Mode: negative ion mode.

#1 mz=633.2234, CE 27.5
272.0886:100[C10H14N3O6-] 143.0462:71[C5H7N2O3-] 128.0353:60[C5H6NO3-] 633.2230:54[C29H37N4O10S- precursor] 254.0781:53[C10H12N3O5-] 153.0015:44[C7H5O2S-] 74.0247:22[C2H4NO2-] 99.0563:21[C4H7N2O-] 179.0461:18[C8H7N2O3-] 96.9601:17[HO4S-] 210.0884:17[C9H12N3O3-] 154.0095:13[C7H6O2S-•] 615.2138:10[C29H35N4O9S-] 58.0297:10[C2H4NO-] 86.0247:7[C3H4NO2-] 146.0457:7[C5H8NO4-] 135.0564:6[C7H7N2O-] 168.0251:6 360.1260:6 504.1800:5 166.0984:5[C8H12N3O-] 87.0562:5[C3H7N2O-] 153.0669:5[C7H9N2O2-] 59.0137:4[C2H3O2-] 167.0823:4 121.0294:4 127.0512:4 102.0561:4
Likely formula C29H38N4O10S ([M-H]-, ion C29H37N4O10S-). Likely class: Carboxylic acids and derivatives. Confidence 0.80.
Candidates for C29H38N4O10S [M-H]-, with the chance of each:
  CCN(CC)c1ccc2cc(C(SCC(NC(=O)CCC(N)C(=O)O)C(=O)NCC(=O)O)C(C(C)=O)C(C)=O)c(=O)oc2c1, p=6%
  COc1ccc(C(O)CNC(=O)CC(SCC(NC(=O)CCC(N)C(=O)O)C(=O)NCC(=O)O)c2ccccc2)cc1OC (in silico), p=4%
  other, p=90%

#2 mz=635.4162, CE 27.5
293.2126:100[C18H29O3-] 207.1026:97[C12H15O3-] 577.2686:79 109.0659:60[C7H9O-] 275.2018:54[C18H27O2-] 71.0137:51[C3H3O2-] 80.9651:41 163.1130:35[C11H15O-] 225.1132:35[C12H17O4-] 171.1025:32[C9H15O3-] 327.2169:27 211.1338:26[C12H19O3-] 59.0137:14[C2H3O2-] 97.0294:13[C5H5O2-] 78.9589:12 225.0069:12 97.0660:11[C6H9O-] 199.0976:11[C10H15O4-] 121.1022:9[C9H13-] 135.0813:9[C9H11O-] 307.1903:8 83.0502:8[C5H7O-] 589.1923:8 183.1386:8[C11H19O2-] 164.9870:7 79.9572:7 208.1066:7 181.1239:7[C11H17O2-]
Best ion formula, uncertain: C36H59O9-. Confidence 0.57.

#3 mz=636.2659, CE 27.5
59.0138:100[C2H3O2-] 71.0139:9[C3H3O2-] 61.9882:8 85.0295:6[C4H5O2-] 113.0247:6[C5H5O3-] 351.0869:6 358.1377:5 101.0247:5[C4H5O3-] 161.0461:5[C6H9O5-] 352.0893:4[C12H18NO11-] 137.0244:4
Best ion formula, uncertain: C31H42NO13-. Confidence 0.70.

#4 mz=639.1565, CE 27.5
639.1566:100[C28H31O17- precursor] 314.0431:84[C16H10O7-•] 299.0195:74 271.0247:45 243.0298:36[C13H7O5-] 315.0505:34[C16H11O7-] 300.0265:20 59.0138:15[C2H3O2-] 255.0300:12 285.0405:12[C15H9O6-] 211.1339:8[C12H19O3-] 270.0174:7 199.0402:7[C12H7O3-] 257.0453:7[C14H9O5-] 227.0353:7[C13H7O4-] 151.0037:6 242.0215:5 286.0464:5 241.1444:4[C13H21O4-] 116.9285:4 272.0301:4 215.0349:4[C12H7O4-] 477.2342:3 101.0243:3 313.0354:3
Likely formula C28H32O17 ([M-H]-, ion C28H31O17-). Likely class: Flavonoids. Confidence 0.99.
Candidates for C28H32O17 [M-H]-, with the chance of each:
  Isorhamnetin 3-sophoroside, COc1cc(-c2oc3cc(O)cc(O)c3c(=O)c2OC2OC(CO)C(O)C(O)C2OC2OC(CO)C(O)C(O)C2O)ccc1O, p=12%
  Isorhamnetin 3-gentiobioside, COc1cc(-c2oc3cc(O)cc(O)c3c(=O)c2OC2OC(COC3OC(CO)C(O)C(O)C3O)C(O)C(O)C2O)ccc1O, p=10%
  other, p=78%

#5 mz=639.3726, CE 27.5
639.3727:100[C30H51N6O9- precursor] 595.3464:71[C28H47N6O8-] 424.2566:57 410.2408:42 240.1351:39[C11H18N3O3-] 577.3361:36[C28H45N6O7-] 127.0515:29[C5H7N2O2-] 222.1248:29[C11H16N3O2-] 200.1403:21[C9H18N3O2-] 184.0728:16[C7H10N3O3-] 165.1035:13[C9H13N2O-] 59.0138:10[C2H3O2-] 129.1037:10[C6H13N2O-] 126.9045:9 368.1924:9[C15H30NO9-] 379.0818:8 182.1299:7[C9H16N3O-] 223.1088:7[C11H15N2O3-] 596.3503:7 128.0353:7[C5H6NO3-] 207.1505:7[C12H19N2O-] 84.0091:7[C3H2NO2-] 82.9540:7 124.0403:6[C6H6NO2-] 87.0565:6[C3H7N2O-] 295.2150:6[C15H27N4O2-] 61.9883:6 140.0719:5[C7H10NO2-]
Likely formula C30H52N6O9 ([M-H]-, ion C30H51N6O9-). Confidence 0.87.

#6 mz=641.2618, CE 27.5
609.2353:100[C34H33N4O7-] 565.2457:89[C33H33N4O5-] 285.1244:58[C16H17N2O3-] 152.0717:41[C8H10NO2-] 122.0612:32[C7H8NO-] 213.1033:32[C13H13N2O-] 641.2575:31[C35H37N4O8- precursor] 239.1197:19[C15H15N2O-] 400.1660:19[C24H22N3O3-] 241.1347:17[C15H17N2O-] 523.2339:14 358.1552:14 59.0138:13[C2H3O2-] 134.0610:11[C8H8NO-] 323.1020:11[C15H17NO7-•] 566.2493:10 80.0506:9[C5H6N-] 245.1292:8[C14H17N2O2-] 293.1291:8[C18H17N2O2-] 355.1287:8 160.0642:8 610.2388:8 412.1652:7 80.9652:7 471.1538:7[C22H23N4O8-] 61.9882:6 107.0376:6 384.1348:6[C23H18N3O3-]
Tentatively Ep-PxB-6, C=CC1=C(C)C(=Cc2[nH]c(C3c4[nH]c(Cc5[nH]c(C=O)c(C)c5CCO)c(C)c4C(=O)C3C(=O)OC)c(CCC(=O)O)c2C)NC1=O or a related isomer (C35H38N4O8, [M-H]-). Likely class: Tetrapyrroles and derivatives. Confidence 0.60.
Candidates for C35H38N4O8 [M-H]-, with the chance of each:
  Ep-PxB-6, C=CC1=C(C)C(=Cc2[nH]c(C3c4[nH]c(Cc5[nH]c(C=O)c(C)c5CCO)c(C)c4C(=O)C3C(=O)OC)c(CCC(=O)O)c2C)NC1=O, p=27%
  other, p=73%

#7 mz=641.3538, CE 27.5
641.3544:100[C33H53O12- precursor] 509.3116:34[C28H45O8-] 136.0530:26[C8H8O2-•] 165.0920:24[C10H13O2-] 96.9601:16 61.9883:9 59.0138:9[C2H3O2-] 98.9558:7 343.2122:6[C18H31O6-] 463.3064:5[C27H43O6-] 149.0605:5[C9H9O2-] 115.9208:4 510.3114:4 350.2111:3 103.0150:3 150.0686:3 491.3015:3[C28H43O7-] 71.0139:3[C3H3O2-] 321.2065:3[C19H29O4-] 164.0841:2 85.0296:2[C4H5O2-] 100.9334:2 116.9285:2 99.0088:2[C4H3O3-] 101.0244:2[C4H5O3-] 427.2875:2 445.2957:2[C27H41O5-] 508.3051:2
Best ion formula, uncertain: C33H53O12-. Confidence 0.81.

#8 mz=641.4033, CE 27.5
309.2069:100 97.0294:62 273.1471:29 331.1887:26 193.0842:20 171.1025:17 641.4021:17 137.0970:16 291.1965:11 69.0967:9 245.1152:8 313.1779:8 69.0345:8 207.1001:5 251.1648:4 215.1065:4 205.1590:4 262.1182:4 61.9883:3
Low-mass fragments fit 171.1025 C9H15O3-, 137.0970 C9H13O-, 97.0294 C5H5O2-, 69.0345 C4H5O-. Formula: undetermined. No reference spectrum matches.

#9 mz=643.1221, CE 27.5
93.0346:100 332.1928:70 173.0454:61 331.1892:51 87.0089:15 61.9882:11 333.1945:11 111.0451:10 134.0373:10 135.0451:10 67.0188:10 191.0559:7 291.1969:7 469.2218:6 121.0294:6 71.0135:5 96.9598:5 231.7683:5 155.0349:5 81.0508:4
Low-mass fragments fit 111.0451 C6H7O2-, 93.0346 C6H5O-, 87.0089 C3H3O3-, 71.0135 C3H3O2-, 67.0188 C4H3O-. Often a marker: 93.0346 (phenolate); isomers are possible. Formula: undetermined. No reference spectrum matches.

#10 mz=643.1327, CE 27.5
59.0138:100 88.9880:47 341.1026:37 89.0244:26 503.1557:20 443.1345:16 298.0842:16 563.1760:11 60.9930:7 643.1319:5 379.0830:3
Neutral losses: SO3 to 563.1760. Low-mass fragments fit 89.0244 C3H5O3-, 59.0138 C2H3O2-. Often a marker: 89.0244 (lactate); isomers are possible. Formula: undetermined. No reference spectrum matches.

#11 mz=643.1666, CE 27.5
379.0821:100[C21H15O7-] 319.0610:31[C19H11O5-] 289.0508:16 304.0377:15 290.0584:13[C18H10O4-•] 275.0354:8 380.0860:7 305.0452:7 364.0588:7 304.0742:7 276.0424:5 320.0672:5 291.0661:5[C18H11O4-] 366.0742:4 334.0844:4 261.0558:4 273.0559:4 305.0818:4
Likely formula C29H28O13 ([M+CH3COO]-, ion C31H31O15-). Likely class: Lignan glycosides. Confidence 0.77.

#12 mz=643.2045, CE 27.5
643.2046:100[C33H31N4O10- precursor] 511.1587:10[C25H25N3O9-•] 510.1520:6[C25H24N3O9-] 496.1338:5 571.1836:4[C30H27N4O8-] 508.1755:4 523.2014:3[C32H29NO6-•] 544.1668:3 538.1465:3[C26H24N3O10-] 497.1481:2[C27H21N4O6-] 512.1696:2 507.1670:2 570.1756:2[C30H26N4O8-•] 553.1687:2 583.1836:2[C31H27N4O8-] 481.1134:1 513.1799:1 452.1114:1[C22H18N3O8-] 467.1343:1 481.1885:1 73.0293:1[C3H5O2-] 69.9173:1 480.1832:1[C30H26NO5-] 495.1692:1 61.9880:1 455.1721:1 453.1179:1 299.0435:1[C13H7N4O5-]
Best ion formula, uncertain: C33H31N4O10-. Confidence 0.56.

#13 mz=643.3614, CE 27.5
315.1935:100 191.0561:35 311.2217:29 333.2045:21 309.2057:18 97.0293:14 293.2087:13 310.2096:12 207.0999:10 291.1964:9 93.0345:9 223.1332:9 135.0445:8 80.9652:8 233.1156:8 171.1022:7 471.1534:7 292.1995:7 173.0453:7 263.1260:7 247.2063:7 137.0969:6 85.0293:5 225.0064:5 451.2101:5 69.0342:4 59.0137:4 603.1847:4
Low-mass fragments fit 137.0969 C9H13O-, 97.0293 C5H5O2-, 93.0345 C6H5O-, 85.0293 C4H5O2-. Formula: undetermined. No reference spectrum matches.

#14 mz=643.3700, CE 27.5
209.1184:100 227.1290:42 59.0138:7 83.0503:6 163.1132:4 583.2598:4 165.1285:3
Tentative formulas, best first: C33H55O12-, score 0.89. Assuming C33H55O12-: assigned ions: 227.1290 C12H19O4-, 209.1184 C12H17O3-, 163.1132 C11H15O-, 83.0503 C5H7O-, 59.0138 C2H3O2-. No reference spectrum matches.

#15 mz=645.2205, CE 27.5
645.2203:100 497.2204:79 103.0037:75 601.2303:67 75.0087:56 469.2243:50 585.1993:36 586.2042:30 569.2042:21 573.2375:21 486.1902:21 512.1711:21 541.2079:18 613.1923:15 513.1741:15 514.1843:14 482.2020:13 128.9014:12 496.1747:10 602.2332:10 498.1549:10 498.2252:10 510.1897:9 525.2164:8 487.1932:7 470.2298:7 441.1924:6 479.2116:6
Neutral losses: CO2 to 601.2303, C2H4O2 to 585.1993. Low-mass fragments fit 103.0037 C3H3O4-, 75.0087 C2H3O3-. Formula: undetermined. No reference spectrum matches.

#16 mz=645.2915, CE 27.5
191.0561:100[C7H11O6-] 645.2914:32[C34H45O12- precursor] 135.0452:31[C8H7O2-] 93.0346:16[C6H5O-] 173.0455:15[C7H9O5-] 179.0349:14[C9H7O4-] 353.0876:8[C16H17O9-] 85.0295:7[C4H5O2-] 453.2288:6[C27H33O6-] 161.0246:4[C9H5O3-] 136.0535:3 87.0087:3
Best ion formula, uncertain: C34H45O12-. Confidence 0.51.

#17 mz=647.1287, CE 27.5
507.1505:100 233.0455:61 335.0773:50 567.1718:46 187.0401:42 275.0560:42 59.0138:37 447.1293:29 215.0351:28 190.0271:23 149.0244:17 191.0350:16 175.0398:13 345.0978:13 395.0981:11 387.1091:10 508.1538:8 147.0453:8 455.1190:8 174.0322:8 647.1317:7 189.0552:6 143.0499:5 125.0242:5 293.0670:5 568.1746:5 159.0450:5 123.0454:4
Neutral losses: SO3 to 567.1718. Low-mass fragments fit 125.0242 C6H5O3-, 59.0138 C2H3O2-. Tentative formulas, best first: C26H31O17S-, score 0.16. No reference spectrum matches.

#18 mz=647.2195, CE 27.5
96.9602:100 59.0138:65[C2H3O2-] 309.1346:31[C16H21O6-] 205.1234:26[C13H17O2-] 287.0960:22 89.0245:21[C3H5O3-] 71.0139:11[C3H3O2-] 149.0455:11[C5H9O5-] 249.1134:10[C14H17O4-] 101.0245:8[C4H5O3-] 187.1126:8[C13H15O-] 161.1339:6[C12H17-] 99.0087:5[C4H3O3-] 73.0295:5[C3H5O2-] 125.0244:4[C6H5O3-] 293.0880:4 131.0348:3 543.2050:3
Likely formula C28H40O17 ([M-H]-, ion C28H39O17-). Confidence 0.84.

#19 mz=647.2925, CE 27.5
116.9286:100 59.0138:88[C2H3O2-] 561.2913:49[C27H45O12-] 71.0138:42[C3H3O2-] 101.0245:34[C4H5O3-] 89.0245:23[C3H5O3-] 113.0246:23[C5H5O3-] 85.0296:22[C4H5O2-] 73.0294:18[C3H5O2-] 543.2816:18[C27H43O11-] 603.3021:16[C29H47O13-] 173.0453:12[C7H9O5-] 99.9258:11 161.0457:11[C6H9O5-] 399.2372:9 99.0088:7[C4H3O3-] 83.0139:7[C4H3O2-] 179.0562:7[C6H11O6-] 119.0350:7[C4H7O4-] 545.2977:7[C27H45O11-] 381.2280:6[C21H33O6-] 61.9883:5 75.0089:5[C2H3O3-] 87.0089:5[C3H3O3-] 95.0141:4[C5H3O2-] 191.0557:4[C7H11O6-] 221.0660:4[C8H13O7-] 93.0344:4[C6H5O-]
Likely formula C30H48O15 ([M-H]-, ion C30H47O15-). Confidence 0.89.

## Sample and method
Study organism: Rostellularia procumbens
MS platform: Q Exactive
Study: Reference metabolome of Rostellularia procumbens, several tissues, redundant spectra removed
